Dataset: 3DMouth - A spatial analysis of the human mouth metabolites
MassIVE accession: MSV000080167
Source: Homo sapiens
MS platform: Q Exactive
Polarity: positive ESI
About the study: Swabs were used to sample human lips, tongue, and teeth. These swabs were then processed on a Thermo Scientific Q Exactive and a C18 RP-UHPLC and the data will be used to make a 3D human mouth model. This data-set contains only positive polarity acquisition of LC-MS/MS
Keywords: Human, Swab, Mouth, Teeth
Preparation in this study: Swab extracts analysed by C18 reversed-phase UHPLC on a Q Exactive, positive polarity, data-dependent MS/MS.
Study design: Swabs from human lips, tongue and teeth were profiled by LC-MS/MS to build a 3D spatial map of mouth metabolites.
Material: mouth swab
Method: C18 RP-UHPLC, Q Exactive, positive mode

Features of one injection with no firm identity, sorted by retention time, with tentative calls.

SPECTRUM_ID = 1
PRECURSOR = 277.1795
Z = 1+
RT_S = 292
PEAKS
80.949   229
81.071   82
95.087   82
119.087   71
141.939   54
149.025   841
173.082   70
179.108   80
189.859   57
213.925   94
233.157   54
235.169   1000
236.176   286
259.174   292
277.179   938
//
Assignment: The ion is C17H25O3+. This scan alone may not settle the call.

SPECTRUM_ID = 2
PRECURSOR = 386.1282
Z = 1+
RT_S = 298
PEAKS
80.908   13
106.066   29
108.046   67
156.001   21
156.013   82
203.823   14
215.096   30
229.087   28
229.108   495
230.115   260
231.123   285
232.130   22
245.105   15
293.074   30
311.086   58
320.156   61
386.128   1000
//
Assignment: Best ion formula, uncertain: C18H20N5O3S+. The call may need more than this one scan.

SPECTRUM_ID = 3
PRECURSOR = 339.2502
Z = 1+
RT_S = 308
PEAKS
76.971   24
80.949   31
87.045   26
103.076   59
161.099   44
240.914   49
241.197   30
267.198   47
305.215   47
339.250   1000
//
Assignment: The ion is C18H36NaO4+. This ion alone may not settle the call.

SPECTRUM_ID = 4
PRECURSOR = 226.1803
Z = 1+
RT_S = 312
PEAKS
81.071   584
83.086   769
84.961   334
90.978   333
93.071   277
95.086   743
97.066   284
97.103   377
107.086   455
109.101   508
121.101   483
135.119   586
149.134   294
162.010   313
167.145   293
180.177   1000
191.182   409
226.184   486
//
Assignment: Best ion formula, uncertain: C13H24NO2+.

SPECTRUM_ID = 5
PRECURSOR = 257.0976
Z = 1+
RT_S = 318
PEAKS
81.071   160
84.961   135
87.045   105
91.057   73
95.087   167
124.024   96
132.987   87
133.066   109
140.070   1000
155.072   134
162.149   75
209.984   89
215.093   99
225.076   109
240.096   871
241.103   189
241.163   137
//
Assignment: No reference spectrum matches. No formula scored well. Small ions: 95.087 C7H11+, 87.045 C4H7O2+.

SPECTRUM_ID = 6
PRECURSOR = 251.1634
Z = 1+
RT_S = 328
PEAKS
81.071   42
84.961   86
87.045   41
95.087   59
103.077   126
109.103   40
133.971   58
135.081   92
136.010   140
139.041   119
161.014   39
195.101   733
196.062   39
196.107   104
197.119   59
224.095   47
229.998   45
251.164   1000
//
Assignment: Likely formula C15H22O3 ([M+H]+, ion C15H23O3+). This scan alone may not settle the call. (p = 0.89).
Ranked candidates for C15H22O3 [M+H]+: 3,5-Di-Tert-Butyl-4-Hydroxybenzoic Acid, CC(C)(C)c1cc(C(=O)O)cc(C(C)(C)C)c1O 15% | something else 85%
Peak assignments: 251.164 C15H23O3+ (precursor) | 195.101 C11H15O3+ (loss of C4H8) | 135.081 C9H11O+ | 103.077 C5H11O2+ | 95.087 C7H11+ | 87.045 C4H7O2+ | 81.071 C6H9+

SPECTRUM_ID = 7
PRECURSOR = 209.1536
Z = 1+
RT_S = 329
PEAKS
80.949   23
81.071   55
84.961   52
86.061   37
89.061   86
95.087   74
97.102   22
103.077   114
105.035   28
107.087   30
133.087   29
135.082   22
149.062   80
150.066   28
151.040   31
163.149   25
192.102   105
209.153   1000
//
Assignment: The ion is C13H21O2+. This scan alone may not settle the call.

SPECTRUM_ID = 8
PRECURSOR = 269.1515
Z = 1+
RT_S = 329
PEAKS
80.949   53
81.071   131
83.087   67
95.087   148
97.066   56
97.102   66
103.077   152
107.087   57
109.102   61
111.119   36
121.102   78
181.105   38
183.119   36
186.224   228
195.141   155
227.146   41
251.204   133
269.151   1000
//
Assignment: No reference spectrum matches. No formula scored well. Small ions: 121.102 C9H13+, 109.102 C8H13+, 107.087 C8H11+, 97.102 C7H13+, 97.066 C6H9O+, 83.087 C6H11+, 81.071 C6H9+.

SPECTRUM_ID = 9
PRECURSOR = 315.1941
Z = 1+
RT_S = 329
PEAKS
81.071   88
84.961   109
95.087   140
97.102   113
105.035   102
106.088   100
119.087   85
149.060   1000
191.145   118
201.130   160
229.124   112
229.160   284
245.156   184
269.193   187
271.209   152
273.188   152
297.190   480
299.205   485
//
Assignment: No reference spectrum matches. No formula scored well. Small ions: 97.102 C7H13+, 95.087 C7H11+, 81.071 C6H9+.

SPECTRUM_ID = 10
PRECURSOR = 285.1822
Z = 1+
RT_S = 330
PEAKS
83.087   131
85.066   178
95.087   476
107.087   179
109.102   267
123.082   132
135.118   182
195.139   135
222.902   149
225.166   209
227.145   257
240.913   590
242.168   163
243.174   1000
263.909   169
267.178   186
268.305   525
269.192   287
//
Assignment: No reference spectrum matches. No formula scored well. Losses from the precursor: C2H2O to 243.174. Small ions: 135.118 C10H15+, 109.102 C8H13+, 85.066 C5H9O+.

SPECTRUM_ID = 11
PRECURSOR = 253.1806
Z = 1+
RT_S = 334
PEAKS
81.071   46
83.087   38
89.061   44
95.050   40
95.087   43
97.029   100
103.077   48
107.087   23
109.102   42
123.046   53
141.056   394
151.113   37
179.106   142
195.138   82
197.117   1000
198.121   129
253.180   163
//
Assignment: Best ion formula, uncertain: C15H25O3+. (p = 0.76).
Peak assignments: 253.180 C15H25O3+ (precursor) | 197.117 C11H17O3+ (loss of C4H8) | 195.138 C12H19O2+ (loss of C3H6O) | 179.106 C11H15O2+ (loss of C4H10O) | 109.102 C8H13+ | 103.077 C5H11O2+ | 97.029 C5H5O2+

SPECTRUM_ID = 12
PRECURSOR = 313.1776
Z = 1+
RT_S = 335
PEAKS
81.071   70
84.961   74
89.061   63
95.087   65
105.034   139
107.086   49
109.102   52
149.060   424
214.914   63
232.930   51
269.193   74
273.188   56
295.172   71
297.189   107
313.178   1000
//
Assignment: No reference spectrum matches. Tentative formulas, best first: C13H30O6P+ 0.33. Small ions: 109.102 C8H13+, 107.086 C8H11+, 89.061 C4H9O2+, 81.071 C6H9+.

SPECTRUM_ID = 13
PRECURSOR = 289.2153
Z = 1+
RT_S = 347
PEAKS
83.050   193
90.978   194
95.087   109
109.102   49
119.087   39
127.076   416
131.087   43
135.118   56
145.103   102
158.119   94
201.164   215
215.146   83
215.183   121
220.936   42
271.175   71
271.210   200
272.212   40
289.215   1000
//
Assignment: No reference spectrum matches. No formula scored well. Small ions: 135.118 C10H15+, 109.102 C8H13+, 83.050 C5H7O+.

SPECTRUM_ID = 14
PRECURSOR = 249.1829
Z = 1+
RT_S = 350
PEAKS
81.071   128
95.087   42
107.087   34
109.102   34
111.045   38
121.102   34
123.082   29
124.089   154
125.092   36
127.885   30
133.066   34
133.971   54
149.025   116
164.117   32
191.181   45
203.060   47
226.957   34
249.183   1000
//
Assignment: Likely formula C14H26O2 ([M+Na]+, ion C14H26NaO2+). This ion alone may not settle the call. (p = 0.89).
Peak assignments: 249.183 C14H26NaO2+ (precursor) | 191.181 C14H23+ (loss of H3NaO2) | 123.082 C8H11O+ | 121.102 C9H13+ | 109.102 C8H13+ | 95.087 C7H11+ | 81.071 C6H9+

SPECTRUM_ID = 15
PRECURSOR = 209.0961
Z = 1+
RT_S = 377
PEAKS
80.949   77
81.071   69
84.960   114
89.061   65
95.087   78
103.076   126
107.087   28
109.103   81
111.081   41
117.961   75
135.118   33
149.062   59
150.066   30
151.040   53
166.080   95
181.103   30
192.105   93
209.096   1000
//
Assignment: Best ion formula, uncertain: C15H13O+. The call may need more than this one scan.

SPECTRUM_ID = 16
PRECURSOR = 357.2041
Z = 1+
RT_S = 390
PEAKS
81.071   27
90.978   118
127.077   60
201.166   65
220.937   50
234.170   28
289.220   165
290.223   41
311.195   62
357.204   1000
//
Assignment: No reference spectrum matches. No formula scored well. Small ions: 127.077 C7H11O2+, 81.071 C6H9+.

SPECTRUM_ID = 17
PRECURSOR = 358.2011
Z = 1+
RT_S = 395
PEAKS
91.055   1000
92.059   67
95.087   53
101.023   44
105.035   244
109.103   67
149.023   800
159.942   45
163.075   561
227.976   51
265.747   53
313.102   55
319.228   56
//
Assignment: Best ion formula, uncertain: C21H28NO4+. (p = 0.75).
Peak assignments: 163.075 C10H11O2+ | 149.023 C8H5O3+ | 109.103 C8H13+ | 105.035 C7H5O+ | 91.055 C7H7+

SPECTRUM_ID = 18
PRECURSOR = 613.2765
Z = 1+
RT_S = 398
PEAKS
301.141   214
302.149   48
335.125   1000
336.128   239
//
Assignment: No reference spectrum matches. Tentative formulas, best first: C30H46O11P+ 0.08.

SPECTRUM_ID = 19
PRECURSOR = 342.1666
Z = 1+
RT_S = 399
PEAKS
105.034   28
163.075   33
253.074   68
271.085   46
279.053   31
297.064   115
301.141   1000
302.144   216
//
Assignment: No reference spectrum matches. Tentative formulas, best first: C13H29NO7P+ 0.17.

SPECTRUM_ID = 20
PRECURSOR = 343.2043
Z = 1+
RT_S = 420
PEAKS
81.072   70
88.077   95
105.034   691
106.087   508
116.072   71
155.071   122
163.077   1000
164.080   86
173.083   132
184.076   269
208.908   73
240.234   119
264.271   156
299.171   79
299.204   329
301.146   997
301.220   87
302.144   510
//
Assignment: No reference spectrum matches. No formula scored well. Small ions: 155.071 C8H11O3+, 106.087 C4H12NO2+, 88.077 C4H10NO+.

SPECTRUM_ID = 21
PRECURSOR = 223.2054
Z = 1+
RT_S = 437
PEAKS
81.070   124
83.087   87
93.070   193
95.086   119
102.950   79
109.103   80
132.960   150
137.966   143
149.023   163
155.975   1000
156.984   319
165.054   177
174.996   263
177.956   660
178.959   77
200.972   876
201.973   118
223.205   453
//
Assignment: Likely formula C15H26O ([M+H]+, ion C15H27O+). Much of the strong signal is not assigned to this ion.

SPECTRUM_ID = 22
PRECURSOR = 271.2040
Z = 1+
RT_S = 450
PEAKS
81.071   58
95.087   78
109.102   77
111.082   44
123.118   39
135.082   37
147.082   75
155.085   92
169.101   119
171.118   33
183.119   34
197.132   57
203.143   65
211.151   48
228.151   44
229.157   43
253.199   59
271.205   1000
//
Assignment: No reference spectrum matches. No formula scored well. Losses from the precursor: C3H6 to 229.157, C5H8 to 203.143. Small ions: 169.101 C13H13+, 155.085 C12H11+, 109.102 C8H13+.

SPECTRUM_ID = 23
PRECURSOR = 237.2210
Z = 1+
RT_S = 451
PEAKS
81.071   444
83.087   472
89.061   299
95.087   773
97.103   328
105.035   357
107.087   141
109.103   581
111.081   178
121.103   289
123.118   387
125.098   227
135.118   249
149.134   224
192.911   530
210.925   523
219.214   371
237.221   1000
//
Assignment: The ion is C16H29O+.

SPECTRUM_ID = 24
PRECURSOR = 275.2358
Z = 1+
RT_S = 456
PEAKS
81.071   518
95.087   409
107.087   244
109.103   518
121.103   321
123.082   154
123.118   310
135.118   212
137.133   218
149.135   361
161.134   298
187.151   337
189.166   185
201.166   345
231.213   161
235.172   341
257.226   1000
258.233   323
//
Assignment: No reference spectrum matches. No formula scored well. Losses from the precursor: H2O to 257.226. Small ions: 137.133 C10H17+, 135.118 C10H15+, 109.103 C8H13+.

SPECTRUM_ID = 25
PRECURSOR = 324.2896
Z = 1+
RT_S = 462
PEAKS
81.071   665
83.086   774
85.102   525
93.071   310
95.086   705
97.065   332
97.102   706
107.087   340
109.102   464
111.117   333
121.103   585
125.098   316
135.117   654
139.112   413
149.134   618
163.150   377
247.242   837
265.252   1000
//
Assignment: Best ion formula, uncertain: C20H38NO2+. (p = 0.89).
Peak assignments: 247.242 C18H31+ (loss of C2H7NO2) | 139.112 C9H15O+ | 135.117 C10H15+ | 111.117 C8H15+ | 109.102 C8H13+ | 97.102 C7H13+ | 97.065 C6H9O+ | 95.086 C7H11+ | 85.102 C6H13+ | 83.086 C6H11+
